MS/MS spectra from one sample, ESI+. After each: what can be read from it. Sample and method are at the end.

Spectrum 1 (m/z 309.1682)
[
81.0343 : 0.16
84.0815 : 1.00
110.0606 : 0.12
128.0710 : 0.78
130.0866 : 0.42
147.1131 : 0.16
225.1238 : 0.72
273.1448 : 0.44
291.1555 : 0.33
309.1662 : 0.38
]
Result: Fragments with one fitting formula: 147.1131 C6H15N2O2+, 130.0866 C6H12NO2+, 128.0710 C6H10NO2+, 84.0815 C5H10N+, 81.0343 C5H5O+. Formula candidates: C13H21N6O3+, score 0.17. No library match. Observed at 0.6 min.

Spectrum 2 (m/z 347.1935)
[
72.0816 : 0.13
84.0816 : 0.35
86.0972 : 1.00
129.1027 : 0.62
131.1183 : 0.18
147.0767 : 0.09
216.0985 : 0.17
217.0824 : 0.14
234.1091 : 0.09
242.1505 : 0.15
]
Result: Main product ions: 242.1505 C11H20N3O3+, 216.0985 C8H14N3O4+, 131.1183 C6H15N2O+, 129.1027 C6H13N2O+, 86.0972 C5H12N+, 84.0816 C5H10N+. Tentatively Ile-Gln-Ser, CCC(C)C(N)C(=O)NC(CCC(N)=O)C(=O)NC(CO)C(=O)O or a related isomer (C14H26N4O6, [M+H]+). (p = 0.51). Observed at 0.7 min.
Candidates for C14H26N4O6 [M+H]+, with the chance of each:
  Ile-Gln-Ser, CCC(C)C(N)C(=O)NC(CCC(N)=O)C(=O)NC(CO)C(=O)O 20%
  Leu-Gln-Ser, CC(C)CC(N)C(=O)NC(CCC(N)=O)C(=O)NC(CO)C(=O)O 12%
  none of these 68%

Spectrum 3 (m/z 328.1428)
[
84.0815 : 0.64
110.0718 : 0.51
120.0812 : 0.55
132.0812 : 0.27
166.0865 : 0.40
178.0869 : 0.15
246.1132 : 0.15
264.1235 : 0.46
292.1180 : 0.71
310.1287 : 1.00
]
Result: Fragments with one fitting formula: 132.0812 C9H10N+, 120.0812 C8H10N+, 110.0718 C5H8N3+, 84.0815 C5H10N+. No confident formula. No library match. Observed at 0.8 min.

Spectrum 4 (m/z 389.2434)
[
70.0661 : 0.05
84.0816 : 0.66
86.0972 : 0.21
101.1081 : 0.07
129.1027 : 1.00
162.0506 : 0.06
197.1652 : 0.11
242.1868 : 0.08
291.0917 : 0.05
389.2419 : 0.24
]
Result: Formula candidates: C22H33N2O4+, score 0.61. Top candidate: [M+H]+ of C22H32N2O4. If C22H33N2O4+: assigned ions: 197.1652 C11H21N2O+, 129.1027 C6H13N2O+, 86.0972 C5H12N+, 84.0816 C5H10N+. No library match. Observed at 0.8 min.

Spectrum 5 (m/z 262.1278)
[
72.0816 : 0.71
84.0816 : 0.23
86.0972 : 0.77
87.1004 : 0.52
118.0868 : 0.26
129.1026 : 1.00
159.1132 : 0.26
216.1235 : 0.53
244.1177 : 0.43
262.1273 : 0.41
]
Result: Losses from the precursor: H2O to 244.1177, CH2O2 to 216.1235. Fragments with one fitting formula: 159.1132 C7H15N2O2+, 129.1026 C6H13N2O+, 118.0868 C5H12NO2+, 86.0972 C5H12N+, 72.0816 C4H10N+. Formula candidates: C10H17N5NaO2+, score 0.10. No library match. Observed at 0.8 min.

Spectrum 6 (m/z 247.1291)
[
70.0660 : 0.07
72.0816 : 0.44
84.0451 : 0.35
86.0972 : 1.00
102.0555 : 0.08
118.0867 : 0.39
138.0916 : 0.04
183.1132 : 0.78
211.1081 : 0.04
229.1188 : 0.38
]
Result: Losses from the precursor: H2O to 229.1188, CH2O2 + H2O to 183.1132, C5H7NO3 to 118.0867. Peaks explained: 183.1132 C9H15N2O2+, 118.0867 C5H12NO2+, 86.0972 C5H12N+, 72.0816 C4H10N+. Tentatively H-glu-val-oh, CC(C)C(NC(=O)C(N)CCC(=O)O)C(=O)O or a related isomer (C10H18N2O5, [M+H]+). (p = 0.52). Observed at 0.9 min.
Candidates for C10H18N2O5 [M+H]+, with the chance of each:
  H-glu-val-oh, CC(C)C(NC(=O)C(N)CCC(=O)O)C(=O)O 42%
  gamma-glutamylvaline, CC(C)C(NC(=O)CCC(N)C(=O)O)C(=O)O 11%
  none of these 47%

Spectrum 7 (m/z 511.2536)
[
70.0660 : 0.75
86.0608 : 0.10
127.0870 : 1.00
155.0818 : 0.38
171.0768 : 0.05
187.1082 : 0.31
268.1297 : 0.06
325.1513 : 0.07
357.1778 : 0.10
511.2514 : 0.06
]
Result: Peaks explained: 127.0870 C6H11N2O+, 70.0660 C4H8N+. Tentatively CC(NC(=O)C1CCCN1C(=O)CNC(=O)C1CC(O)CN1C(=O)C1CCCN1C(=O)CN)C(=O)O or a related isomer (C22H34N6O8, [M+H]+). (p = 0.65). Observed at 0.9 min.
Candidates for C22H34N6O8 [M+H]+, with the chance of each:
  CC(NC(=O)C1CCCN1C(=O)CNC(=O)C1CC(O)CN1C(=O)C1CCCN1C(=O)CN)C(=O)O 65%
  none of these 35%

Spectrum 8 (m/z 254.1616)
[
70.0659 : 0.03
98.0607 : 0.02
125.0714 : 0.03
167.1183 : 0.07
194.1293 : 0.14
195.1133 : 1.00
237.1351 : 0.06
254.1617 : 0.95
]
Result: Fragment formulas: 237.1351 C11H17N4O2+, 195.1133 C10H15N2O2+, 194.1293 C10H16N3O+, 167.1183 C9H15N2O+. Tentatively Verpacamide A, NC(N)=NCCCC1NC(=O)C2CCCN2C1=O or a related isomer (C11H19N5O2, [M+H]+). (p = 0.60). Observed at 0.9 min.
Candidates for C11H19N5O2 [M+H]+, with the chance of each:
  Verpacamide A, NC(N)=NCCCC1NC(=O)C2CCCN2C1=O 60%
  none of these 40%

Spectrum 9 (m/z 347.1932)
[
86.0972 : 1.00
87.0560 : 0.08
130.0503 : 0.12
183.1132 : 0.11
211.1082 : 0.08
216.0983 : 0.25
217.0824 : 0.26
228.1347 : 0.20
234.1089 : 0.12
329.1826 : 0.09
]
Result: Peaks explained: 234.1089 C8H16N3O5+, 228.1347 C10H18N3O3+, 217.0824 C8H13N2O5+, 216.0983 C8H14N3O4+, 130.0503 C5H8NO3+, 86.0972 C5H12N+. Tentatively Ile-Asn-Thr, CCC(C)C(N)C(=O)NC(CC(N)=O)C(=O)NC(C(=O)O)C(C)O or a related isomer (C14H26N4O6, [M+H]+). (p = 0.52). Observed at 0.9 min.
Candidates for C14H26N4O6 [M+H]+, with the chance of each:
  Ile-Asn-Thr, CCC(C)C(N)C(=O)NC(CC(N)=O)C(=O)NC(C(=O)O)C(C)O 42%
  Leu-Asn-Thr, CC(C)CC(N)C(=O)NC(CC(N)=O)C(=O)NC(C(=O)O)C(C)O 7%
  none of these 51%

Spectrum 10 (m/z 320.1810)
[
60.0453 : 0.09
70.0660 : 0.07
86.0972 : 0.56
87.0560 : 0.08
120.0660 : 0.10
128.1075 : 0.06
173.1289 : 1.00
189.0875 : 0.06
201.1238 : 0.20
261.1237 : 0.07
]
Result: Assigned ions: 201.1238 C9H17N2O3+, 173.1289 C8H17N2O2+, 120.0660 C4H10NO3+, 87.0560 C3H7N2O+, 86.0972 C5H12N+, 60.0453 C2H6NO+. Likely formula C13H25N3O6 ([M+H]+, ion C13H26N3O6+). Likely class: Polypeptides. (p = 0.97). Observed at 1.0 min.
Candidates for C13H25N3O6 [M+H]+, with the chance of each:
  Ser-Ile-Thr, CCC(C)C(NC(=O)C(N)CO)C(=O)NC(C(=O)O)C(C)O 30%
  Ser-Leu-Thr, CC(C)CC(NC(=O)C(N)CO)C(=O)NC(C(=O)O)C(C)O 7%
  none of these 63%

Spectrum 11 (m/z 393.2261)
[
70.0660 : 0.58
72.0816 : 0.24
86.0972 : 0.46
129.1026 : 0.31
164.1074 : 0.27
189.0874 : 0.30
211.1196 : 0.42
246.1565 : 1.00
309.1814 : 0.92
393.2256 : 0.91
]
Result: Fragments: 309.1814 C16H25N2O4+, 246.1565 C9H20N5O3+. Best ion formula, uncertain: C18H29N6O4+. (p = 0.59). Observed at 1.0 min.
Candidates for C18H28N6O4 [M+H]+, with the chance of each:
  Ala-Arg-Phe, CC(N)C(=O)NC(CCCN=C(N)N)C(=O)NC(Cc1ccccc1)C(=O)O 32%
  none of these 68%

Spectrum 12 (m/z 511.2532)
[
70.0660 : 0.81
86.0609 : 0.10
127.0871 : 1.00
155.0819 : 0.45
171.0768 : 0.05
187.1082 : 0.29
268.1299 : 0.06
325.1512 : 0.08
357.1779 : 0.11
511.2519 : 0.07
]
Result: Main product ions: 127.0871 C6H11N2O+, 70.0660 C4H8N+. Tentatively CC(NC(=O)C1CCCN1C(=O)CNC(=O)C1CC(O)CN1C(=O)C1CCCN1C(=O)CN)C(=O)O or a related isomer (C22H34N6O8, [M+H]+). (p = 0.65). Observed at 1.0 min.
Candidates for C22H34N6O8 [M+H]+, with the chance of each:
  CC(NC(=O)C1CCCN1C(=O)CNC(=O)C1CC(O)CN1C(=O)C1CCCN1C(=O)CN)C(=O)O 65%
  none of these 35%

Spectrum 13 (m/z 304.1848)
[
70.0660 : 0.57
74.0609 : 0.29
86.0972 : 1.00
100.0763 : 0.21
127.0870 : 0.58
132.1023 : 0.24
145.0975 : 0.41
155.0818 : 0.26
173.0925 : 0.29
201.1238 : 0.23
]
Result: Assigned ions: 127.0870 C6H11N2O+, 86.0972 C5H12N+, 70.0660 C4H8N+. Likely formula C13H25N3O5 ([M+H]+, ion C13H26N3O5+). (p = 0.71). Observed at 1.1 min.

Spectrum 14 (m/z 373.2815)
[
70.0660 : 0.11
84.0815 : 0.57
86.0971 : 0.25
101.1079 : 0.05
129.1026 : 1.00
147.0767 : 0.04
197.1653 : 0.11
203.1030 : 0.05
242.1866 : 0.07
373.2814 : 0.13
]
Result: Main product ions: 197.1653 C11H21N2O+, 129.1026 C6H13N2O+, 86.0971 C5H12N+, 84.0815 C5H10N+. Tentatively Leu-Lys-Leu, CC(C)CC(N)C(=O)NC(CCCCN)C(=O)NC(CC(C)C)C(=O)O or a related isomer (C18H36N4O4, [M+H]+). (p = 0.52). Observed at 1.2 min.

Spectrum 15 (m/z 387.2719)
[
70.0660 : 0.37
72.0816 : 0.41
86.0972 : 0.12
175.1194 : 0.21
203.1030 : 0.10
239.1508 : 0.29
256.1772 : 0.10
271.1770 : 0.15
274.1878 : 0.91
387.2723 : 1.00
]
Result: Fragment formulas: 274.1878 C11H24N5O3+, 239.1508 C11H19N4O2+, 72.0816 C4H10N+, 70.0660 C4H8N+. Likely formula C17H34N6O4 ([M+H]+, ion C17H35N6O4+). Likely class: Polypeptides. (p = 0.98). Observed at 1.2 min.
Candidates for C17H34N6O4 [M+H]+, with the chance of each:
  Val-Arg-Ile, CCC(C)C(NC(=O)C(CCCN=C(N)N)NC(=O)C(N)C(C)C)C(=O)O 10%
  Val-Arg-Leu, CC(C)CC(NC(=O)C(CCCN=C(N)N)NC(=O)C(N)C(C)C)C(=O)O 9%
  none of these 81%

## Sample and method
Mass spectrometer: Q Exactive
Extract: methanol-water 1:1
Time: 18 h
Run type: medium control
Method: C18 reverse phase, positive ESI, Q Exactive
Treatment: chemical mixture added
Data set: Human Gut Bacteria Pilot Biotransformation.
Tags: biotransformation, hamburger
Repository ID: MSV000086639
